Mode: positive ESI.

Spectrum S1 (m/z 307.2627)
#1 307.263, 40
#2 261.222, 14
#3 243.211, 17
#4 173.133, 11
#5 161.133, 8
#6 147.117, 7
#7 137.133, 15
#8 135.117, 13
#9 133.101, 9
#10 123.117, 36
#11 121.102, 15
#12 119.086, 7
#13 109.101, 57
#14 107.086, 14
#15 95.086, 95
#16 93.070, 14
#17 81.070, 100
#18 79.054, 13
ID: Mass differences fit C2H6O to 261.222. Peaks explained: 243.211 C18H27+, 137.133 C10H17+, 123.117 C9H15+, 109.101 C8H13+, 95.086 C7H11+, 81.070 C6H9+. Likely formula C20H34O2 ([M+H]+, ion C20H35O2+). Class: Fatty Acyls. RT 0.7 min.

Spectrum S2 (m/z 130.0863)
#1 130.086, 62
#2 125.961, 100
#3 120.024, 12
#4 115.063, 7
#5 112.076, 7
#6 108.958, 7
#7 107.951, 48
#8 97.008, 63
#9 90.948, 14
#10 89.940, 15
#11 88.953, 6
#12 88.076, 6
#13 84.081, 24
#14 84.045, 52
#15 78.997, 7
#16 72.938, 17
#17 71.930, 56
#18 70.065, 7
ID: Mass differences fit CH2O2 to 84.081, C2H6O to 84.045. Fragments: 112.076 C6H10NO+, 84.081 C5H10N+, 84.045 C4H6NO+, 70.065 C4H8N+. Likely formula C6H11NO2 ([M+H]+, ion C6H12NO2+). Some main peaks are unassigned, so the spectrum may be mixed. RT 0.7 min.

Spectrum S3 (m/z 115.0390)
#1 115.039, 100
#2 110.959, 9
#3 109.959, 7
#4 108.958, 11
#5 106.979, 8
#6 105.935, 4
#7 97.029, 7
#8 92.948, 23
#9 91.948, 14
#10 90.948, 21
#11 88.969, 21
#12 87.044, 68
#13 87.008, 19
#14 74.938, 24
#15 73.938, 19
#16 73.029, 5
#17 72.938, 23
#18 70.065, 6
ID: Mass differences fit CO to 87.044, C2H4 to 87.008. Likely formula C5H6O3 ([M+H]+, ion C5H7O3+). RT 0.8 min.

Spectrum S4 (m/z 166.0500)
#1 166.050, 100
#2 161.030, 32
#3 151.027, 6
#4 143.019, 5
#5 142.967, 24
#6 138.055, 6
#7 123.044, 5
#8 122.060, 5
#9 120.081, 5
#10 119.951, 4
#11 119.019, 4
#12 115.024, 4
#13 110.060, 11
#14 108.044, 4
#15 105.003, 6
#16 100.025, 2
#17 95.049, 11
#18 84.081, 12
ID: Mass differences fit CO to 138.055, HNCO to 123.044, CO2 to 122.060. Peaks explained: 138.055 C7H8NO2+, 110.060 C6H8NO+, 95.049 C6H7O+. Likely formula C8H7NO3 ([M+H]+, ion C8H8NO3+). RT 0.8 min.

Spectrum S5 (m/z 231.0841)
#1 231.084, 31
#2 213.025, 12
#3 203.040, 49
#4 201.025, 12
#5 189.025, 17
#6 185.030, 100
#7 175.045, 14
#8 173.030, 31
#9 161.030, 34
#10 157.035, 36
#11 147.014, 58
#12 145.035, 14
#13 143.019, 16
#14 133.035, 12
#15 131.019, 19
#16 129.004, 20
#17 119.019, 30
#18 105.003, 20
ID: Likely inorganic or metal-containing ion. This scan alone may not settle the call. RT 0.8 min.

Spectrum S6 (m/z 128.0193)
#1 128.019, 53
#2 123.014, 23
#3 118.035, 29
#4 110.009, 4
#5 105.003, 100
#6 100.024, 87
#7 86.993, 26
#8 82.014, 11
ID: Reads as magnesium adduct ion (MgC3H6NO3+). RT 0.8 min.

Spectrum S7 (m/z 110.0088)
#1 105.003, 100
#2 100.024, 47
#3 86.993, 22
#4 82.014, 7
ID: Reads as magnesium adduct ion (MgC3H4NO2+). RT 0.8 min.

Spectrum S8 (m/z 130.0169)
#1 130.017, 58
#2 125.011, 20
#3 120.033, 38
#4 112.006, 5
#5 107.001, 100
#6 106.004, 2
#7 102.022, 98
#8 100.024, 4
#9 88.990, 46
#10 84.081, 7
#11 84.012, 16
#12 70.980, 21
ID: Mass differences fit CO to 102.022, CH2O2 to 84.012. RT 0.8 min.

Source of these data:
Source given for the study: Solanum lycopersicum
Instrument: Q Exactive
Sample: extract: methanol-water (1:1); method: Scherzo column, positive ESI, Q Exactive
Study: Tomato Endophyte Positive Mode
Accession: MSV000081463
